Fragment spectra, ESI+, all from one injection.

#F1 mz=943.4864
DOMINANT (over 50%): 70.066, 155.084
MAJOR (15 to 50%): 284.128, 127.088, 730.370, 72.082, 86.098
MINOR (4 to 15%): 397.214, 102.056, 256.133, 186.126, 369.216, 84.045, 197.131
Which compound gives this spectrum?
By mass alone: 102.056 C4H8NO2+, 86.098 C5H12N+, 84.045 C4H6NO+, 72.082 C4H10N+, 70.066 C4H8N+. Often a marker: 86.098 (leucine or isoleucine immonium), 70.066 (proline immonium); isomers are possible. No formula scored well. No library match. RT = 232 s

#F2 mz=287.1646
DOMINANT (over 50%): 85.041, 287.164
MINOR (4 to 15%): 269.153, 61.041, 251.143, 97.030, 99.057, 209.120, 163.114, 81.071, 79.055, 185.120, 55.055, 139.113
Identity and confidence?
Neutral losses: H2O to 269.153. By mass alone: 97.030 C5H5O2+, 85.041 C3H5N2O+, 81.071 C6H9+, 79.055 C6H7+. No formula scored well. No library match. RT = 232 s

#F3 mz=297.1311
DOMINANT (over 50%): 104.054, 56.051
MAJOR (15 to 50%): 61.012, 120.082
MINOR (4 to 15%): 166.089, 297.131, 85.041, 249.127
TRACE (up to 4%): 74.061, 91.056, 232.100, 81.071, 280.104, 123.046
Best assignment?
By mass alone: 85.041 C3H5N2O+, 56.051 C3H6N+. No formula scored well. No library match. RT = 234 s

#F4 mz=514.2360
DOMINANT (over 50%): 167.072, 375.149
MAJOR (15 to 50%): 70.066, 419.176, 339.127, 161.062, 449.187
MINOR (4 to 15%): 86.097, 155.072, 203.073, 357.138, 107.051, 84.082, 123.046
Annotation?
By mass alone: 86.097 C5H12N+, 84.082 C5H10N+, 70.066 C4H8N+. Often a marker: 70.066 (proline immonium); isomers are possible. No formula scored well. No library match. RT = 234 s

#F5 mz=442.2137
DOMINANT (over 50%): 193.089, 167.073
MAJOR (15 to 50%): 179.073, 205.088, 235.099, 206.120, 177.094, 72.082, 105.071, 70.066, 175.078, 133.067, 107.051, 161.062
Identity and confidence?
By mass alone: 72.082 C4H10N+, 70.066 C4H8N+. Often a marker: 70.066 (proline immonium); isomers are possible. No formula scored well. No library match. RT = 234 s

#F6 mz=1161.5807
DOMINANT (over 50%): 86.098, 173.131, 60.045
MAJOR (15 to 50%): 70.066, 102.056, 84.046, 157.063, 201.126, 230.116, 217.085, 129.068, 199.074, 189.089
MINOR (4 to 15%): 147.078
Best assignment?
By mass alone: 102.056 C4H8NO2+, 86.098 C5H12N+, 84.046 C4H6NO+, 70.066 C4H8N+, 60.045 C2H6NO+. Often a marker: 86.098 (leucine or isoleucine immonium), 84.046 (glutamate or glutamine fragment), 70.066 (proline immonium); isomers are possible. No formula scored well. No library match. RT = 234 s

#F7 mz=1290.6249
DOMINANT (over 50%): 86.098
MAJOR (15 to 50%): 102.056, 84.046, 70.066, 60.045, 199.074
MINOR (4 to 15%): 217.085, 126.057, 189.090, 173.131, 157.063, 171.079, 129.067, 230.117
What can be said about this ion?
By mass alone: 102.056 C4H8NO2+, 86.098 C5H12N+, 84.046 C4H6NO+, 70.066 C4H8N+, 60.045 C2H6NO+. Often a marker: 86.098 (leucine or isoleucine immonium), 84.046 (glutamate or glutamine fragment), 70.066 (proline immonium); isomers are possible. No formula scored well. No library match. RT = 236 s

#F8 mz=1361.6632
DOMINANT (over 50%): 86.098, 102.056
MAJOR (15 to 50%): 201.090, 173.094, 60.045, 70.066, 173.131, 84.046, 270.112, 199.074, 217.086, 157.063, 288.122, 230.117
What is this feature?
By mass alone: 102.056 C4H8NO2+, 86.098 C5H12N+, 84.046 C4H6NO+, 70.066 C4H8N+, 60.045 C2H6NO+. Often a marker: 86.098 (leucine or isoleucine immonium), 84.046 (glutamate or glutamine fragment), 70.066 (proline immonium); isomers are possible. No formula scored well. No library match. RT = 237 s

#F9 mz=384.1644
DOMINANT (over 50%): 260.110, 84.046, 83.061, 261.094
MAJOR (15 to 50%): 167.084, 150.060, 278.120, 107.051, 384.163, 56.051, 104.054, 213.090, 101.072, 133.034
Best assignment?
By mass alone: 101.072 C4H9N2O+, 84.046 C4H6NO+, 83.061 C4H7N2+, 56.051 C3H6N+. Often a marker: 84.046 (glutamate or glutamine fragment); isomers are possible. No formula scored well. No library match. RT = 238 s

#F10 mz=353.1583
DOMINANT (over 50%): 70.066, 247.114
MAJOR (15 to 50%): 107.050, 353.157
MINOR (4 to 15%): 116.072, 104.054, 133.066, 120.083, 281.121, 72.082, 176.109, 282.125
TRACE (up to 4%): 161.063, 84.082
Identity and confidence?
By mass alone: 107.050 C7H7O+, 70.066 C4H8N+. Often a marker: 70.066 (proline immonium); isomers are possible. No formula scored well. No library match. RT = 240 s

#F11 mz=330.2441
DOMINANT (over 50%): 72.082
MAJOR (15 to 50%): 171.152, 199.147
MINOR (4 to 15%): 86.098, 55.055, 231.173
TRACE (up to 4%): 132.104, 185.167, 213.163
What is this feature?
By mass alone: 86.098 C5H12N+, 72.082 C4H10N+, 55.055 C4H7+. No formula scored well. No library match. RT = 240 s

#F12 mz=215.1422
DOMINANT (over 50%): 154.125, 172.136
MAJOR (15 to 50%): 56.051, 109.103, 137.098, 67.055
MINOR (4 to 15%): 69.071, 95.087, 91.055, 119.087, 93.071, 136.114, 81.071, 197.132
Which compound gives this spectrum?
Tentative composition C15H19O+. May be an in-source fragment. Much of the strong signal is not assigned to this ion. RT = 241 s

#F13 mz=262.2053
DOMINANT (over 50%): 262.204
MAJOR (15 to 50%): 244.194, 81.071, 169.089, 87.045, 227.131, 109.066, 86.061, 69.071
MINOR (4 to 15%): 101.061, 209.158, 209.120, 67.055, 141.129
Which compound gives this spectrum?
Neutral losses: H2O to 244.194. By mass alone: 69.071 C5H9+. No formula scored well. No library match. RT = 241 s

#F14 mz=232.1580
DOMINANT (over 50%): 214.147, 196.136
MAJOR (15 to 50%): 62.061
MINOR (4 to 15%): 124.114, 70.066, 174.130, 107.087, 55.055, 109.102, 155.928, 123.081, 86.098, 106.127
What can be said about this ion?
Neutral losses: H2O to 214.147, 2 H2O to 196.136. By mass alone: 109.102 C8H13+, 86.098 C5H12N+, 70.066 C4H8N+, 55.055 C4H7+. No formula scored well. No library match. RT = 244 s

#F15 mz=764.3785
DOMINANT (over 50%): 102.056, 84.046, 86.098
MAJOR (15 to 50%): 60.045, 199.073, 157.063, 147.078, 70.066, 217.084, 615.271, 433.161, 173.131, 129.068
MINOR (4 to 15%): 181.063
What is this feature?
By mass alone: 102.056 C4H8NO2+, 86.098 C5H12N+, 84.046 C4H6NO+, 70.066 C4H8N+, 60.045 C2H6NO+. Often a marker: 86.098 (leucine or isoleucine immonium), 84.046 (glutamate or glutamine fragment), 70.066 (proline immonium); isomers are possible. No formula scored well. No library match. RT = 245 s

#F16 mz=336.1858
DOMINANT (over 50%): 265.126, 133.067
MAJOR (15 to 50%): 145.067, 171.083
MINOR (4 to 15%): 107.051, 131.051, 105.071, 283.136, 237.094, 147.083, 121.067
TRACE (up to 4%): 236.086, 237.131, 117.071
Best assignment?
By mass alone: 107.051 C7H7O+. No formula scored well. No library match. RT = 245 s

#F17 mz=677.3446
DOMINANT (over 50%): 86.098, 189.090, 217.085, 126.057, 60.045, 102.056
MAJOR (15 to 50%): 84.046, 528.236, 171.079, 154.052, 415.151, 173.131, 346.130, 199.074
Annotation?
By mass alone: 86.098 C5H12N+, 84.046 C4H6NO+, 60.045 C2H6NO+. Often a marker: 86.098 (leucine or isoleucine immonium), 84.046 (glutamate or glutamine fragment); isomers are possible. No formula scored well. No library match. RT = 246 s

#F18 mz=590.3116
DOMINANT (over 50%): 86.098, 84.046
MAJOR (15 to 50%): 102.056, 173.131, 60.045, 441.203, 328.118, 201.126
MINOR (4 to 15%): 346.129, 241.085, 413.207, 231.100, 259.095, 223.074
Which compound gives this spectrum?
By mass alone: 102.056 C4H8NO2+, 86.098 C5H12N+, 84.046 C4H6NO+, 60.045 C2H6NO+. Often a marker: 86.098 (leucine or isoleucine immonium), 84.046 (glutamate or glutamine fragment); isomers are possible. No formula scored well. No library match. RT = 246 s

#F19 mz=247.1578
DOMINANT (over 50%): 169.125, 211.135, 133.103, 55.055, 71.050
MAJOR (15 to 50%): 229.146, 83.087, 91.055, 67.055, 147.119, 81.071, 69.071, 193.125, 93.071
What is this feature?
Neutral losses: H2O to 229.146, 2 H2O to 211.135, 3 H2O to 193.125. By mass alone: 83.087 C6H11+, 81.071 C6H9+, 71.050 C4H7O+, 67.055 C5H7+, 55.055 C4H7+. No formula scored well. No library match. RT = 247 s

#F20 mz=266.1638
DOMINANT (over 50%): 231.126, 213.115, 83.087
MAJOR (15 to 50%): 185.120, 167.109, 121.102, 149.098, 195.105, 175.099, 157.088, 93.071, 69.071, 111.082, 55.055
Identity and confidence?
Neutral losses: H2O + NH3 to 231.126, C3H9NO2 to 175.099. By mass alone: 121.102 C9H13+, 93.071 C7H9+, 83.087 C6H11+, 69.071 C5H9+, 55.055 C4H7+. No formula scored well. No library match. RT = 247 s

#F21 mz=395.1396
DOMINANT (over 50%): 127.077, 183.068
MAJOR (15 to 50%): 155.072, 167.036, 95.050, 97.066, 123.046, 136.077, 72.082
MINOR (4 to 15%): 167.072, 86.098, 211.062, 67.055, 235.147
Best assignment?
By mass alone: 95.050 C6H7O+, 86.098 C5H12N+, 72.082 C4H10N+, 67.055 C5H7+. No formula scored well. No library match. RT = 248 s

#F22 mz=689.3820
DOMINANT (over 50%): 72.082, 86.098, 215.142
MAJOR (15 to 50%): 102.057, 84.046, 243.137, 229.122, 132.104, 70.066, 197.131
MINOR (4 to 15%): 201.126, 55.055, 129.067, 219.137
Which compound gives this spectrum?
By mass alone: 86.098 C5H12N+, 84.046 C4H6NO+, 72.082 C4H10N+, 70.066 C4H8N+, 55.055 C4H7+. Often a marker: 86.098 (leucine or isoleucine immonium), 84.046 (glutamate or glutamine fragment), 70.066 (proline immonium); isomers are possible. No formula scored well. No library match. RT = 251 s

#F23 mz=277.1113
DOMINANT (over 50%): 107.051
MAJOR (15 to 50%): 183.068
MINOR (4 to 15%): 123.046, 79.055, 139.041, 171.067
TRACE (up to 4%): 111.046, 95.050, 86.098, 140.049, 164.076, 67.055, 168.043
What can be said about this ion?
Tentative composition C12H21O5S+. Another ion of the same compound would help confirm this. RT = 252 s

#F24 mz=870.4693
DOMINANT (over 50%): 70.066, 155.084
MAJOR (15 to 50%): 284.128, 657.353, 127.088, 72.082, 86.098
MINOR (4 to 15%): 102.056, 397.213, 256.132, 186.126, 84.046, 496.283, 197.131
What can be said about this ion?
By mass alone: 86.098 C5H12N+, 84.046 C4H6NO+, 72.082 C4H10N+, 70.066 C4H8N+. Often a marker: 86.098 (leucine or isoleucine immonium), 70.066 (proline immonium); isomers are possible. No formula scored well. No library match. RT = 254 s

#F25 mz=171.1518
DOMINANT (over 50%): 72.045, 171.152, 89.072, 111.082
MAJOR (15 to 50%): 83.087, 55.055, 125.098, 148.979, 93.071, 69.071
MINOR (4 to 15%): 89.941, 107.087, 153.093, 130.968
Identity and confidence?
By mass alone: 89.072 C3H9N2O+, 83.087 C6H11+, 72.045 C3H6NO+, 69.071 C5H9+, 55.055 C4H7+. No formula scored well. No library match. RT = 254 s

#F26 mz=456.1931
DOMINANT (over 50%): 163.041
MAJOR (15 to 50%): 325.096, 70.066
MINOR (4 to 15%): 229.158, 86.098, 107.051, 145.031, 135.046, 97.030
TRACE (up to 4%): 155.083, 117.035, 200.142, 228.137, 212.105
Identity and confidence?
By mass alone: 86.098 C5H12N+, 70.066 C4H8N+. Often a marker: 70.066 (proline immonium); isomers are possible. No formula scored well. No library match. RT = 255 s

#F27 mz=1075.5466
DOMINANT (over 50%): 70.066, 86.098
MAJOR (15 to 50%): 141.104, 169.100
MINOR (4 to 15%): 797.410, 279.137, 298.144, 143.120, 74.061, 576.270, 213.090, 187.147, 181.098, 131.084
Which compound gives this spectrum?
By mass alone: 86.098 C5H12N+, 74.061 C3H8NO+, 70.066 C4H8N+. Often a marker: 86.098 (leucine or isoleucine immonium), 70.066 (proline immonium); isomers are possible. No formula scored well. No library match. RT = 255 s

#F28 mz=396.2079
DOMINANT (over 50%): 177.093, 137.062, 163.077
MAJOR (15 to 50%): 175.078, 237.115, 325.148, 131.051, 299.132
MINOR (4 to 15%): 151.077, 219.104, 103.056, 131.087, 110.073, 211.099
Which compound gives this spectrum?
By mass alone: 103.056 C8H7+. No formula scored well. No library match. RT = 255 s

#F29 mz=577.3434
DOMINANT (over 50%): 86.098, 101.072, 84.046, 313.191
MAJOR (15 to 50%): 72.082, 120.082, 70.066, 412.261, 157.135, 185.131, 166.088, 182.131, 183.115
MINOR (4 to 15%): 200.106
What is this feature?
By mass alone: 101.072 C4H9N2O+, 86.098 C5H12N+, 84.046 C4H6NO+, 72.082 C4H10N+, 70.066 C4H8N+. Often a marker: 86.098 (leucine or isoleucine immonium), 84.046 (glutamate or glutamine fragment), 70.066 (proline immonium); isomers are possible. No formula scored well. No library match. RT = 256 s

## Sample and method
Organism or sample type: Mus musculus
Acquired on: Q Exactive
Study: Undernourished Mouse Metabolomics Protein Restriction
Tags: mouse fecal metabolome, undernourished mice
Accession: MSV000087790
